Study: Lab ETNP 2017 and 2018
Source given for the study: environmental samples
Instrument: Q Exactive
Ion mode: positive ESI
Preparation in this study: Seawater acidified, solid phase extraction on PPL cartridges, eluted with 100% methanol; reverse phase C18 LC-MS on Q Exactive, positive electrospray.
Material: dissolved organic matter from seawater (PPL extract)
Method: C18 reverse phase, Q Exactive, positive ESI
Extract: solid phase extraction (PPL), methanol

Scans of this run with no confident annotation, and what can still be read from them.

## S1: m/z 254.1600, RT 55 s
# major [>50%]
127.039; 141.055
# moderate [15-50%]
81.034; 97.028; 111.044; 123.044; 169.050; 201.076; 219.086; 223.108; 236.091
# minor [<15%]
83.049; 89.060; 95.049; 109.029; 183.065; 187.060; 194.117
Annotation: Ion formula probably C11H20N5O2+. This spectrum alone may not be enough to confirm it.

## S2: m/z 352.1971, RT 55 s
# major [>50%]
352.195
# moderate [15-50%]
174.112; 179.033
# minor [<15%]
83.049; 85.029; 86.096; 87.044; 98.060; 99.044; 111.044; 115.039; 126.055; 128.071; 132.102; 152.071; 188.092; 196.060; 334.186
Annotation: Ion formula probably C15H30NO8+. This scan alone may not settle the call.
Peak formulas, by exact mass: 352.195 precursor; 334.186 C15H28NO7+ loss of H2O; 188.092 C8H14NO4+; 179.033 C9H7O4+; 174.112 C8H16NO3+; 152.071 C8H10NO2+; 132.102 C6H14NO2+; 128.071 C6H10NO2+; 126.055 C6H8NO2+; 115.039 C5H7O3+; 111.044 C6H7O2+; 99.044 C5H7O2+; 98.060 C5H8NO+; 87.044 C4H7O2+; 86.096 C5H12N+; 85.029 C4H5O2+; 83.049 C5H7O+

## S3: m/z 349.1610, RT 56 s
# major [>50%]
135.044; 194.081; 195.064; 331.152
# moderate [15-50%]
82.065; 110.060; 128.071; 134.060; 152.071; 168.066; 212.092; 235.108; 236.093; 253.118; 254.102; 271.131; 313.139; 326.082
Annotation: C14H25N2O8+; most likely C14H24N2O8 as [M+H]+. No structure assigned.
Peak formulas, by exact mass: 313.139 C14H21N2O6+ loss of 2 H2O; 254.102 C12H16NO5+ loss of C2H9NO3; 253.118 C12H17N2O4+ loss of C2H8O4; 235.108 C12H15N2O3+; 212.092 C10H14NO4+; 168.066 C8H10NO3+; 152.071 C8H10NO2+; 135.044 C8H7O2+; 134.060 C8H8NO+; 128.071 C6H10NO2+; 110.060 C6H8NO+; 82.065 C5H8N+

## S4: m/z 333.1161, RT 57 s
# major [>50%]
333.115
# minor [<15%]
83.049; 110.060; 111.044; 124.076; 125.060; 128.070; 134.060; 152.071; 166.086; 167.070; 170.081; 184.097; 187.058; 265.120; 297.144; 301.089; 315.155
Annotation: Ion formula probably C12H22NaO9+. This scan alone may not settle the call.

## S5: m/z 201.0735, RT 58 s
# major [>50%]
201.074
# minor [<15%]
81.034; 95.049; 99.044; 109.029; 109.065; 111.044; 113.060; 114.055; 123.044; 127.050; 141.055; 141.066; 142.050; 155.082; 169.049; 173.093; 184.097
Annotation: Low-mass fragments fit 155.082 C7H11N2O2+, 142.050 C6H8NO3+, 141.066 C6H9N2O2+, 127.050 C5H7N2O2+. No confident formula. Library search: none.

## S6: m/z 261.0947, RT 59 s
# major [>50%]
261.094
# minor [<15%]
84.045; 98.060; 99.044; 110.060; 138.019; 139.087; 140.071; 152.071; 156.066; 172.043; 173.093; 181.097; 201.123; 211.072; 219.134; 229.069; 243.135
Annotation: Mass differences fit CH4O to 229.069. Low-mass fragments fit 156.066 C7H10NO3+, 152.071 C8H10NO2+, 140.071 C7H10NO2+, 139.087 C7H11N2O+, 110.060 C6H8NO+, 99.044 C5H7O2+, 98.060 C5H8NO+, 84.045 C4H6NO+. No confident formula. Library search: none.

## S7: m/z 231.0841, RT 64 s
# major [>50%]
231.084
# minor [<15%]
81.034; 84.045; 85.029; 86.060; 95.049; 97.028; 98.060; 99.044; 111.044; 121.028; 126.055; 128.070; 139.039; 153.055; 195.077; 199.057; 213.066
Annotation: C8H16NaO6+; most likely C8H16O6 as [M+Na]+. No structure assigned. This scan alone may not settle the call.
Peak formulas, by exact mass: 231.084 precursor; 199.057 C7H12NaO5+ loss of CH4O; 153.055 C8H9O3+ loss of H7NaO3; 139.039 C7H7O3+ loss of CH9NaO3; 121.028 C7H5O2+; 111.044 C6H7O2+; 99.044 C5H7O2+; 97.028 C5H5O2+; 95.049 C6H7O+; 85.029 C4H5O2+; 81.034 C5H5O+

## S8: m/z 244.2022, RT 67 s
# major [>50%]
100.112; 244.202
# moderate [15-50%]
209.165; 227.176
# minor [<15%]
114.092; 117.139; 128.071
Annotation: [M+H]+ of C12H25N3O2; best candidate, uncertain: N'-(6-aminohexyl)hexanediamide, NCCCCCCNC(=O)CCCCC(N)=O.
Chance of each structure for C12H25N3O2 [M+H]+: N'-(6-aminohexyl)hexanediamide, NCCCCCCNC(=O)CCCCC(N)=O (52%); something else (48%)
Peak formulas, by exact mass: 244.202 precursor; 227.176 C12H23N2O2+ loss of NH3; 209.165 C12H21N2O+ loss of H2O + NH3; 128.071 C6H10NO2+; 117.139 C6H17N2+; 114.092 C6H12NO+; 100.112 C6H14N+

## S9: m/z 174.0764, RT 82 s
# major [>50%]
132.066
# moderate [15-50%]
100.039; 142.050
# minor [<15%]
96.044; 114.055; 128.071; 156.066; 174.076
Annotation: C7H12NO4+; most likely C7H11NO4 as [M+H]+. No structure assigned.
Peak formulas, by exact mass: 174.076 precursor; 156.066 C7H10NO3+ loss of H2O; 142.050 C6H8NO3+ loss of CH4O; 132.066 C5H10NO3+ loss of C2H2O; 128.071 C6H10NO2+ loss of CH2O2; 114.055 C5H8NO2+ loss of C2H4O2; 100.039 C4H6NO2+ loss of C3H6O2; 96.044 C5H6NO+ loss of C2H6O3

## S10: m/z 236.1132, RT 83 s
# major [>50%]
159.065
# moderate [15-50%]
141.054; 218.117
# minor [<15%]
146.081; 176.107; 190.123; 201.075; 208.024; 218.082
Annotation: Likely triacetin, CC(=O)OCC(COC(C)=O)OC(C)=O (C9H14O6, [M+NH4]+).
Chance of each structure for C9H14O6 [M+NH4]+: triacetin, CC(=O)OCC(COC(C)=O)OC(C)=O (78%); 1,1-diacetyloxypropan-2-yl acetate, CC(=O)OC(C)C(OC(C)=O)OC(C)=O (4%); something else (18%)
Peak formulas, by exact mass: 201.075 C9H13O5+ loss of H2O + NH3; 159.065 C7H11O4+ loss of C2H7NO2; 141.054 C7H9O3+ loss of C2H9NO3

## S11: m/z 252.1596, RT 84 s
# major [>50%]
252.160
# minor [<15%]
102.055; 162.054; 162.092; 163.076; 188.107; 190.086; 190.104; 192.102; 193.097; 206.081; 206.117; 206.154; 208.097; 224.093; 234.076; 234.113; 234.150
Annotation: Ion formula probably C14H22NO3+.

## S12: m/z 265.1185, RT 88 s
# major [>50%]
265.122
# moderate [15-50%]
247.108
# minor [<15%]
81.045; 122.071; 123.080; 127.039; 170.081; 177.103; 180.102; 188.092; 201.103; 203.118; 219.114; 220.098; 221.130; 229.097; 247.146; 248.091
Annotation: Mass differences fit H2O to 247.108, CH3NO to 220.098, CH2O2 to 219.114. Low-mass fragments fit 170.081 C8H12NO3+, 127.039 C6H7O3+, 122.071 C6H8N3+, 81.045 C4H5N2+. No confident formula. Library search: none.

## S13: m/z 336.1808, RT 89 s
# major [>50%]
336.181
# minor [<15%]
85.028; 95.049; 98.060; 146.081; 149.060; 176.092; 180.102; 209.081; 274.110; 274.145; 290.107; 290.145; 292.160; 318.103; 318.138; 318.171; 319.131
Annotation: Ion formula probably C18H26NO5+. This scan alone may not settle the call.
Peak formulas, by exact mass: 336.181 precursor; 318.171 C18H24NO4+ loss of H2O; 209.081 C11H13O4+; 180.102 C10H14NO2+; 176.092 C7H14NO4+; 149.060 C9H9O2+; 146.081 C6H12NO3+; 98.060 C5H8NO+; 95.049 C6H7O+; 85.028 C4H5O2+

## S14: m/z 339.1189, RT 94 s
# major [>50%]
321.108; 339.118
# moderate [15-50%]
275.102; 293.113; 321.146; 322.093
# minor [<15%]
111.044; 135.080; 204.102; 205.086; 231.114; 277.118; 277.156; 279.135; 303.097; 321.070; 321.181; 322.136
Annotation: C15H19N2O7+; most likely C15H18N2O7 as [M+H]+. No structure assigned.
Peak formulas, by exact mass: 339.118 precursor; 322.093 C15H16NO7+ loss of NH3; 321.108 C15H17N2O6+ loss of H2O; 303.097 C15H15N2O5+ loss of 2 H2O; 293.113 C14H17N2O5+ loss of CH2O2; 277.118 C14H17N2O4+ loss of CH2O3; 275.102 C14H15N2O4+ loss of CH2O2 + H2O; 231.114 C13H15N2O2+; 205.086 C12H13O3+; 204.102 C12H14NO2+; 135.080 C9H11O+; 111.044 C6H7O2+

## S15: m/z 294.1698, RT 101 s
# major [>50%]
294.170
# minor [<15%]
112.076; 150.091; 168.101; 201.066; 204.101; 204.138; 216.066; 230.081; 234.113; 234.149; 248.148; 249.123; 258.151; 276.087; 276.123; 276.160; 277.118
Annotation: Ion formula probably C16H24NO4+. This spectrum alone may not be enough to confirm it.

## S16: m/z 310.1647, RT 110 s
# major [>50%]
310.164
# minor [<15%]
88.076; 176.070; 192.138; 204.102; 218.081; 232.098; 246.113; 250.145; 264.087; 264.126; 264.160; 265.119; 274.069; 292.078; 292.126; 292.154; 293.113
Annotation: Reads as metal adduct ion.

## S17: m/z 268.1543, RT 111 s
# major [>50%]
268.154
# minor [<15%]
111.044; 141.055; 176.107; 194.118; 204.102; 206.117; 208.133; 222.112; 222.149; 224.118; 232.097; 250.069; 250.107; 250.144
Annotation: Ion formula probably C14H22NO4+.

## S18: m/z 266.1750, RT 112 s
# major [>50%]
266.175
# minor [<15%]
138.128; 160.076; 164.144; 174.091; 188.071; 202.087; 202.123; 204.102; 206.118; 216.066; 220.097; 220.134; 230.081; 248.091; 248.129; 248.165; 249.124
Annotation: Composition C15H24NO3+; not identified further. This scan alone may not settle the call.

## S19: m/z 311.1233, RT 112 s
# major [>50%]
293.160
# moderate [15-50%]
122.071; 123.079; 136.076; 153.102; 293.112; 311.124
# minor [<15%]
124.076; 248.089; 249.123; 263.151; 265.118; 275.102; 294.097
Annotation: C14H19N2O6+; most likely C14H18N2O6 as [M+H]+. No structure assigned.

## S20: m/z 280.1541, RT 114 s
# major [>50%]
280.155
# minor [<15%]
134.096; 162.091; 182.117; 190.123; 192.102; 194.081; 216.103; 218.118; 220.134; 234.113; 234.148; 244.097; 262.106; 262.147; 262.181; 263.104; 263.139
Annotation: Composition C15H22NO4+; not identified further.
Peak formulas, by exact mass: 280.155 precursor; 234.148 C14H20NO2+ loss of CH2O2; 234.113 C13H16NO3+ loss of C2H6O; 220.134 C13H18NO2+ loss of C2H4O2; 218.118 C13H16NO2+ loss of C2H6O2; 216.103 C13H14NO2+ loss of C2H8O2; 194.081 C10H12NO3+ loss of C5H10O; 192.102 C11H14NO2+ loss of C4H8O2; 190.123 C12H16NO+ loss of C3H6O3; 182.117 C10H16NO2+ loss of C5H6O2; 162.091 C10H12NO+; 134.096 C9H12N+

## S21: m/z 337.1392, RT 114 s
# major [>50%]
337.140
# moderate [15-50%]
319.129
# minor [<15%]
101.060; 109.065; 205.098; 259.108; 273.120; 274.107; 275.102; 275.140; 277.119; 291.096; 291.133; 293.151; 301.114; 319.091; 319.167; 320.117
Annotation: C16H21N2O6+; most likely C16H20N2O6 as [M+H]+. No structure assigned.
Peak formulas, by exact mass: 337.140 precursor; 319.129 C16H19N2O5+ loss of H2O; 291.133 C15H19N2O4+ loss of CH2O2; 277.119 C14H17N2O4+ loss of C2H4O2; 275.140 C15H19N2O3+ loss of CH2O3; 275.102 C14H15N2O4+ loss of C2H6O2; 274.107 C15H16NO4+ loss of CH5NO2; 273.120 C12H19NO6+•; 259.108 C14H15N2O3+ loss of C2H6O3; 205.098 C11H13N2O2+; 109.065 C7H9O+; 101.060 C5H9O2+

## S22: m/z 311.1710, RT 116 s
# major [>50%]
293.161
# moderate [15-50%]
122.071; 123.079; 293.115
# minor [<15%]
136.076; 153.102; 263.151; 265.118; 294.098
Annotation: Mass differences fit H2O to 293.161. Tentative formulas, best first: C14H23N4O4+ (score 0.76, explains 75%). If right, neutral C14H22N4O4, [M+H]+. Assuming C14H23N4O4+: main product ions: 293.161 C14H21N4O3+, 265.118 C13H17N2O4+, 263.151 C13H19N4O2+, 153.102 C8H13N2O+, 136.076 C8H10NO+, 122.071 C6H8N3+. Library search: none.

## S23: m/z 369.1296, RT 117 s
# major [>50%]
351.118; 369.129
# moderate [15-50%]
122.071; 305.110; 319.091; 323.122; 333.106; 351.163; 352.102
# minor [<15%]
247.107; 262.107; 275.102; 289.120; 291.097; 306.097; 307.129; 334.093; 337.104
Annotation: C16H21N2O8+; most likely C16H20N2O8 as [M+H]+. No structure assigned.
Peak formulas, by exact mass: 369.129 precursor; 352.102 C16H18NO8+ loss of NH3; 351.118 C16H19N2O7+ loss of H2O; 337.104 C15H17N2O7+ loss of CH4O; 334.093 C16H16NO7+ loss of H2O + NH3; 323.122 C15H19N2O6+ loss of CH2O2; 319.091 C15H15N2O6+ loss of CH6O2; 307.129 C15H19N2O5+ loss of CH2O3; 306.097 C15H16NO6+ loss of CH5NO2; 305.110 C12H19NO8+•; 291.097 C14H15N2O5+ loss of C2H6O3; 275.102 C14H15N2O4+ loss of C2H6O4; 262.107 C14H16NO4+; 247.107 C13H15N2O3+

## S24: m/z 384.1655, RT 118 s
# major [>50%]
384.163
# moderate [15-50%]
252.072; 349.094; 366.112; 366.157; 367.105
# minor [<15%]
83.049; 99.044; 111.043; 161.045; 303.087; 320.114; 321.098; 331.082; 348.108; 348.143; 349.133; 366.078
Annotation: Mass differences fit 2 H2O to 348.143. Low-mass fragments fit 83.049 C5H7O+. No confident formula. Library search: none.

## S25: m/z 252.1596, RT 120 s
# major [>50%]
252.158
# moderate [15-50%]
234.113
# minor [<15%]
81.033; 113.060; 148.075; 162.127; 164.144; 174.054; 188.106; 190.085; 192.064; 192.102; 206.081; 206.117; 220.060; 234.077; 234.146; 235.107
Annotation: Low-mass fragments fit 164.144 C11H18N+, 113.060 C6H9O2+. No confident formula. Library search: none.
